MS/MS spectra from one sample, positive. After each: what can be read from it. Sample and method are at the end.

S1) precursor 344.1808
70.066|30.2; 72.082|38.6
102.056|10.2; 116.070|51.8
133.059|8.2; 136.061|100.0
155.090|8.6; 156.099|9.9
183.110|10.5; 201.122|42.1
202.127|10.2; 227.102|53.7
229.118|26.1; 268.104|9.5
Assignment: C15H26N3O6+; most likely C15H25N3O6 as [M+H]+. No structure assigned. Likely class: Carboxylic acids and derivatives. A better scan would help confirm this. Estimated probability 0.89. Observed at 0.7 min.
Ranked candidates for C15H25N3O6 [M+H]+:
Glu-Val-Pro, CC(C)C(NC(=O)C(N)CCC(=O)O)C(=O)N1CCCC1C(=O)O: 38%
Val-Glu-Pro, CC(C)C(N)C(=O)NC(CCC(=O)O)C(=O)N1CCCC1C(=O)O: 3%
something else: 59%
Fragment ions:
70.066 = C4H8N+
72.082 = C4H10N+
102.056 = C4H8NO2+
116.070 = C5H10NO2+
133.059 = C4H9N2O3+
136.061 = C4H10NO4+
201.122 = C9H17N2O3+
227.102 = C10H15N2O4+
229.118 = C10H17N2O4+

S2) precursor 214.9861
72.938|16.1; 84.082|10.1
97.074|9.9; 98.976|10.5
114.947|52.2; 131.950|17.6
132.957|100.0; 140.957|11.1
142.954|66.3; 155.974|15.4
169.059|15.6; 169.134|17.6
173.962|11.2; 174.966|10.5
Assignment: Likely inorganic or metal-containing ion. Estimated probability 0.80. Observed at 1.0 min.

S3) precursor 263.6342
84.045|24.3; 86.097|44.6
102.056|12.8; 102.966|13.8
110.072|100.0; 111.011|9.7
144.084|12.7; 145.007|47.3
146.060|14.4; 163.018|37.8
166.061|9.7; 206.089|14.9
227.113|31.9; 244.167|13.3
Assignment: Formula: undetermined. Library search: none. Observed at 1.2 min.

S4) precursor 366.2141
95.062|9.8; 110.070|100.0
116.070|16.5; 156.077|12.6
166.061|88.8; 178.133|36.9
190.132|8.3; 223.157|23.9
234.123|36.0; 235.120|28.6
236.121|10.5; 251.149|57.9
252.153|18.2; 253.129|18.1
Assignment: C17H28N5O4+; most likely C17H27N5O4 as [M+H]+. No structure assigned. A better scan would help confirm this. Estimated probability 0.89. Observed at 0.8 min.
Ranked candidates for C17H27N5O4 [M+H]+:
CC(C)CC(N)C(=O)NC(Cc1cnc[nH]1)C(=O)N1CCCC1C(=O)O: 38%
CCC(C)C(N)C(=O)NC(Cc1cnc[nH]1)C(=O)N1CCCC1C(=O)O: 9%
something else: 53%
Fragment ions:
95.062 = C5H7N2+
110.070 = C5H8N3+
116.070 = C5H10NO2+
156.077 = C6H10N3O2+
166.061 = C7H8N3O2+
178.133 = C10H16N3+
190.132 = C11H16N3+
234.123 = C12H16N3O2+
235.120 = C11H15N4O2+
251.149 = C12H19N4O2+
253.129 = C11H17N4O3+

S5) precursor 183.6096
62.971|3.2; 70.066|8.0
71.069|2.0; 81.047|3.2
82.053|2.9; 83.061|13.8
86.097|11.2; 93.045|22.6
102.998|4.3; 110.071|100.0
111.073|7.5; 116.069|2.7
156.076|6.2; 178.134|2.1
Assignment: Formula: undetermined. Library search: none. Observed at 1.0 min.

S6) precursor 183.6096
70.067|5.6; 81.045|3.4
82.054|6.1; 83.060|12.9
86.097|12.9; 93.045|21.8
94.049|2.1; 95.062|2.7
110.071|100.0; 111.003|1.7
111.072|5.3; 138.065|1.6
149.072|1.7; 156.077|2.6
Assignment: Formula: undetermined. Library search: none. Observed at 0.9 min.

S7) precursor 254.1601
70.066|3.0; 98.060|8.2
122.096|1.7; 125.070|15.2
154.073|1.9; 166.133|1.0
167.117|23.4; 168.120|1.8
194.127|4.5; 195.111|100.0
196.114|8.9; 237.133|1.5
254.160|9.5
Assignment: Tentatively Verpacamide A, NC(N)=NCCCC1NC(=O)C2CCCN2C1=O or a related isomer (C11H19N5O2, [M+H]+). Likely class: Carboxylic acids and derivatives. Estimated probability 0.59. Observed at 0.6 min.
Ranked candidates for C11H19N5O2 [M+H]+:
Verpacamide A, NC(N)=NCCCC1NC(=O)C2CCCN2C1=O: 59%
something else: 41%
Fragment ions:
98.060 = C5H8NO+
125.070 = C6H9N2O+
167.117 = C9H15N2O+ loss of C2H5N3O
194.127 = C10H16N3O+ loss of CH4N2O
195.111 = C10H15N2O2+ loss of CH5N3
254.160 = C11H20N5O2+ (precursor)

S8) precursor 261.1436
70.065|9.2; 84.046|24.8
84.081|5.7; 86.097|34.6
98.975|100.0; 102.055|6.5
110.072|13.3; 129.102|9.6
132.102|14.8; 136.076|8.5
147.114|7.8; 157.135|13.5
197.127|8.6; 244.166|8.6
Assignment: Tentative composition C11H21N2O5+. Likely class: Carboxylic acids and derivatives. Estimated probability 0.72. Observed at 0.8 min.
Ranked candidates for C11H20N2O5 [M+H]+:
Glu-Leu, CC(C)CC(NC(=O)C(N)CCC(=O)O)C(=O)O: 18%
glutamylisoleucine, CCC(C)C(NC(=O)C(N)CCC(=O)O)C(=O)O: 4%
something else: 78%
Fragment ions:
70.065 = C4H8N+
84.046 = C4H6NO+
84.081 = C5H10N+
86.097 = C5H12N+
102.055 = C4H8NO2+
129.102 = C6H13N2O+
132.102 = C6H14NO2+
136.076 = C8H10NO+
157.135 = C8H17N2O+
197.127 = C10H17N2O2+ loss of CH2O2 + H2O

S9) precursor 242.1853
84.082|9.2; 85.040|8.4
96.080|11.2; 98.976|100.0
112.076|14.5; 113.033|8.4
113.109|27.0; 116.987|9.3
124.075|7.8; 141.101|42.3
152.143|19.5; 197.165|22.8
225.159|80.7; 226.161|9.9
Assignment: Precursor loses NH3 to 225.159, CH3NO to 197.165. By mass alone: 113.033 C4H5N2O2+, 85.040 C3H5N2O+. Formula: undetermined. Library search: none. Observed at 1.0 min.

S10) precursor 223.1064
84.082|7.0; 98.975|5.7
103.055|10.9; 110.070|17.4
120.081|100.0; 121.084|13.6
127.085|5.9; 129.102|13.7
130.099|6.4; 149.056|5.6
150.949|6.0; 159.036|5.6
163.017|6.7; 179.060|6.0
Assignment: C11H15N2O3+; most likely C11H14N2O3 as [M+H]+. No structure assigned. Likely class: Carboxylic acids and derivatives. Estimated probability 0.84. Observed at 0.9 min.
Ranked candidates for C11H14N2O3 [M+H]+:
Glycyl-phenylalanine, NCC(=O)NC(Cc1ccccc1)C(=O)O: 26%
something else: 74%
Fragment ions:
84.082 = C5H10N+
103.055 = C8H7+
120.081 = C8H10N+
127.085 = C6H11N2O+ loss of C5H4O2

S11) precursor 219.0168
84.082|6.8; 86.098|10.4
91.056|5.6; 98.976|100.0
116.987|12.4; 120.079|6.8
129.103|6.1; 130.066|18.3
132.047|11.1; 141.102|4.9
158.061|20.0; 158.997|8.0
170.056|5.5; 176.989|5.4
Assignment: Likely inorganic or metal-containing ion. A better scan would help confirm this. Estimated probability 0.78. Observed at 0.9 min.

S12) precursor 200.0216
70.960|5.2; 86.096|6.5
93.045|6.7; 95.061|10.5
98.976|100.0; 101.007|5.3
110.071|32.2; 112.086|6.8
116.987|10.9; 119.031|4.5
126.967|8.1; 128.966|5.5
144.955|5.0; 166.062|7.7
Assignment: Likely inorganic or metal-containing ion. A better scan would help confirm this. Estimated probability 0.78. Observed at 1.1 min.

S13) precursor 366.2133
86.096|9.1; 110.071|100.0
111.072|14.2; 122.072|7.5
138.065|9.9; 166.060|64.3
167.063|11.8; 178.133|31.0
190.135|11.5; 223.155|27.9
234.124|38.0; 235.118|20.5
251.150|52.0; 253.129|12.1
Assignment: C17H28N5O4+; most likely C17H27N5O4 as [M+H]+. No structure assigned. A better scan would help confirm this. Estimated probability 0.92. Observed at 0.8 min.
Ranked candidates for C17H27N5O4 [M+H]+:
CC(C)CC(N)C(=O)NC(Cc1cnc[nH]1)C(=O)N1CCCC1C(=O)O: 42%
CCC(C)C(N)C(=O)NC(Cc1cnc[nH]1)C(=O)N1CCCC1C(=O)O: 10%
something else: 48%
Fragment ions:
86.096 = C5H12N+
110.071 = C5H8N3+
122.072 = C6H8N3+
138.065 = C6H8N3O+
166.060 = C7H8N3O2+
178.133 = C10H16N3+
223.155 = C11H19N4O+
234.124 = C12H16N3O2+
235.118 = C11H15N4O2+
251.150 = C12H19N4O2+
253.129 = C11H17N4O3+

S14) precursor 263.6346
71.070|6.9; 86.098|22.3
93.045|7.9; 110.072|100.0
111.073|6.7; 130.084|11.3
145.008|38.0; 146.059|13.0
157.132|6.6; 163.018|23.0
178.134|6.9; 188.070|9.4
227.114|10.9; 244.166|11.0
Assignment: Formula: undetermined. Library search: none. Observed at 1.2 min.

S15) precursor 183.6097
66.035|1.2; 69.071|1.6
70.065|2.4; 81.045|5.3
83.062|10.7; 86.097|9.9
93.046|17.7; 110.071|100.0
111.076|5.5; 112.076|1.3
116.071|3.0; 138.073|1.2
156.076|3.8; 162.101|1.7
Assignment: Formula: undetermined. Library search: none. Observed at 0.7 min.

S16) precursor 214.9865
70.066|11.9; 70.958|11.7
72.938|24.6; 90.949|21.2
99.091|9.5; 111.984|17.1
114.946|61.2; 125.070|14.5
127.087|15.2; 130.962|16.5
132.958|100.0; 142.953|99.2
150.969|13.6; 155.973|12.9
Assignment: Likely inorganic or metal-containing ion. Estimated probability 0.80. Observed at 1.0 min.

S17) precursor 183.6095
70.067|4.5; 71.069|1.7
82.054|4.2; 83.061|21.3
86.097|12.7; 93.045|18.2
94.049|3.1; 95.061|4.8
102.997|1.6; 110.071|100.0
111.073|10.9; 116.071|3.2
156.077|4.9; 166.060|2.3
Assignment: Formula: undetermined. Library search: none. Observed at 1.0 min.

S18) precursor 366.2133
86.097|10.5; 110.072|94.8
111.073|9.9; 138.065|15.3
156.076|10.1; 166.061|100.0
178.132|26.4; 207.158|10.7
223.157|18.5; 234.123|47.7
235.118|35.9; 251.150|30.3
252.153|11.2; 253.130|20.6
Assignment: C17H28N5O4+; most likely C17H27N5O4 as [M+H]+. No structure assigned. A better scan would help confirm this. Estimated probability 0.93. Observed at 0.8 min.
Ranked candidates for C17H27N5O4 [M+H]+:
CC(C)CC(N)C(=O)NC(Cc1cnc[nH]1)C(=O)N1CCCC1C(=O)O: 42%
CCC(C)C(N)C(=O)NC(Cc1cnc[nH]1)C(=O)N1CCCC1C(=O)O: 10%
something else: 48%
Fragment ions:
86.097 = C5H12N+
110.072 = C5H8N3+
138.065 = C6H8N3O+
156.076 = C6H10N3O2+
166.061 = C7H8N3O2+
178.132 = C10H16N3+
207.158 = C10H23O4+
234.123 = C12H16N3O2+
235.118 = C11H15N4O2+
251.150 = C12H19N4O2+
253.130 = C11H17N4O3+

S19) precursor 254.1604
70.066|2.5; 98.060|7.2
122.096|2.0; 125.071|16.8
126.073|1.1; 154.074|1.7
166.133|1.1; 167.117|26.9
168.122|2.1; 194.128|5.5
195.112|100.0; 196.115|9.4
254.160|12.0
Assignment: Tentatively Verpacamide A, NC(N)=NCCCC1NC(=O)C2CCCN2C1=O or a related isomer (C11H19N5O2, [M+H]+). Likely class: Carboxylic acids and derivatives. Estimated probability 0.59. Observed at 0.6 min.
Ranked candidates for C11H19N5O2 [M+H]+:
Verpacamide A, NC(N)=NCCCC1NC(=O)C2CCCN2C1=O: 59%
something else: 41%
Fragment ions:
98.060 = C5H8NO+
125.071 = C6H9N2O+
167.117 = C9H15N2O+ loss of C2H5N3O
194.128 = C10H16N3O+ loss of CH4N2O
195.112 = C10H15N2O2+ loss of CH5N3
254.160 = C11H20N5O2+ (precursor)

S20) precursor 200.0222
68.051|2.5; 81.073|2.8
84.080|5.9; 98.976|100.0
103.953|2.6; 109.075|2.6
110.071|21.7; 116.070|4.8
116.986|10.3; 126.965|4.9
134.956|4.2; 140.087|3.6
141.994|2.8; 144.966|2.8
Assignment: Likely inorganic or metal-containing ion. Estimated probability 0.80. Observed at 1.1 min.

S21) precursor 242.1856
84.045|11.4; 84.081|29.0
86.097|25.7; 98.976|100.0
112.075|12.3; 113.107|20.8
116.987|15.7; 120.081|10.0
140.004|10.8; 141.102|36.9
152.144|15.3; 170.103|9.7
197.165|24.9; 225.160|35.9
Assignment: Precursor loses NH3 to 225.160, CH3NO to 197.165. By mass alone: 152.144 C10H18N+, 113.107 C6H13N2+, 86.097 C5H12N+, 84.081 C5H10N+, 84.045 C4H6NO+. Often a marker: 86.097 (leucine or isoleucine immonium), 84.081 (lysine or pipecolate immonium); isomers are possible. Formula: undetermined. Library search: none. Observed at 1.0 min.

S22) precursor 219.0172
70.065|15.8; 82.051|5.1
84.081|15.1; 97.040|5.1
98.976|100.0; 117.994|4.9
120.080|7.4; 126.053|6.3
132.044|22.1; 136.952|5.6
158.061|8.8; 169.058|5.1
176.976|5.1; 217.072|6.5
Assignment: Likely inorganic or metal-containing ion. A better scan would help confirm this. Estimated probability 0.78. Observed at 0.8 min.

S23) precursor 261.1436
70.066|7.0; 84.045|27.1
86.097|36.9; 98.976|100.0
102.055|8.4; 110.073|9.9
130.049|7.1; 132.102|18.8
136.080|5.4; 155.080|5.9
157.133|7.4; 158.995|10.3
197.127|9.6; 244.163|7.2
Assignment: Tentative composition C11H21N2O5+. Some main peaks are unassigned, so the spectrum may be mixed. Observed at 0.8 min.

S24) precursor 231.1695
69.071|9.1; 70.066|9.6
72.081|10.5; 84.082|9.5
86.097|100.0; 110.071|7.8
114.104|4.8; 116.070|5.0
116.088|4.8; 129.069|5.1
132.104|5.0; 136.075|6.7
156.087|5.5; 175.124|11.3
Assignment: Tentatively H-Ile-Val-OH, CCC(C)C(N)C(=O)NC(C(=O)O)C(C)C or a related isomer (C11H22N2O3, [M+H]+). Likely class: Carboxylic acids and derivatives. Estimated probability 0.54. Observed at 0.7 min.
Ranked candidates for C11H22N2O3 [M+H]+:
H-Ile-Val-OH, CCC(C)C(N)C(=O)NC(C(=O)O)C(C)C: 10%
Leucylvaline, CC(C)CC(N)C(=O)NC(C(=O)O)C(C)C: 9%
something else: 81%
Fragment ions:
69.071 = C5H9+
70.066 = C4H8N+
72.081 = C4H10N+
84.082 = C5H10N+
86.097 = C5H12N+
116.070 = C5H10NO2+
136.075 = C8H10NO+ loss of C3H13NO2

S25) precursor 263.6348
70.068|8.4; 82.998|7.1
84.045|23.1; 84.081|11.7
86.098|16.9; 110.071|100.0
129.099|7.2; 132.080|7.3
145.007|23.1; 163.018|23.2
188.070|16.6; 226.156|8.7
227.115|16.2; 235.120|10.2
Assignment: Formula: undetermined. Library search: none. Observed at 1.2 min.

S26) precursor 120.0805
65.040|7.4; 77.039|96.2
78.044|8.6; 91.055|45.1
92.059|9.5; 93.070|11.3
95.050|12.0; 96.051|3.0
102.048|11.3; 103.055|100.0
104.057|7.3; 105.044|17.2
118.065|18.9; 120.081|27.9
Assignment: Composition C8H10N+; not identified further. A better scan would help confirm this. Estimated probability 0.98. Observed at 0.6 min.
Fragment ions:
65.040 = C5H5+ loss of C3H5N
77.039 = C6H5+ loss of C2H5N
91.055 = C7H7+ loss of CH3N
93.070 = C7H9+ loss of HCN
103.055 = C8H7+ loss of NH3
120.081 = C8H10N+ (precursor)

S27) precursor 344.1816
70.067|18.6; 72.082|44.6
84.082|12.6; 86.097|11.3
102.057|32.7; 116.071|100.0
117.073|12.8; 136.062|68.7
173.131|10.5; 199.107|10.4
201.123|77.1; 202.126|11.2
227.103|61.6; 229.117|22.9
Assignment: Tentatively Glu-Val-Pro, CC(C)C(NC(=O)C(N)CCC(=O)O)C(=O)N1CCCC1C(=O)O or a related isomer (C15H25N3O6, [M+H]+). Likely class: Carboxylic acids and derivatives. Estimated probability 0.53. Observed at 0.7 min.
Ranked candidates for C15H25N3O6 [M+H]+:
Glu-Val-Pro, CC(C)C(NC(=O)C(N)CCC(=O)O)C(=O)N1CCCC1C(=O)O: 53%
something else: 47%
Fragment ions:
70.067 = C4H8N+
72.082 = C4H10N+
84.082 = C5H10N+
86.097 = C5H12N+
116.071 = C5H10NO2+
173.131 = C13H17+
199.107 = C9H15N2O3+
201.123 = C9H17N2O3+
227.103 = C10H15N2O4+
229.117 = C10H17N2O4+

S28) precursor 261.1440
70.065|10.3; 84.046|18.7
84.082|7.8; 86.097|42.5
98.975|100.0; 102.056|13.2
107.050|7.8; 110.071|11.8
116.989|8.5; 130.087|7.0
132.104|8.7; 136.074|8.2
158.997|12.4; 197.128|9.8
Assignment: Tentative composition C11H21N2O5+. Some main peaks are unassigned, so the spectrum may be mixed. Observed at 0.8 min.

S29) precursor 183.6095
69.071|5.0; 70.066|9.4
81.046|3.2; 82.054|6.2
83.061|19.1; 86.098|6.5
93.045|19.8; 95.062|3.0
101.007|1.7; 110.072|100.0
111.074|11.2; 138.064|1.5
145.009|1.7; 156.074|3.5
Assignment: Formula: undetermined. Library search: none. Observed at 0.6 min.

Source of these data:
MS platform: impact
Study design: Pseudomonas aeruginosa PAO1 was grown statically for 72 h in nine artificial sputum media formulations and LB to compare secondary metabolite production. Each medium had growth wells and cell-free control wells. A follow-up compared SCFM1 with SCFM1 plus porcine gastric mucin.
This injection: setting: static 24-well plate, 37 C; time: 72 h; run type: medium control; medium: LB
Title: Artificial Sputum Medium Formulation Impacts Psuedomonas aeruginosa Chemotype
Keywords: artificial sputum medium, ASM, Biofilm
Accession: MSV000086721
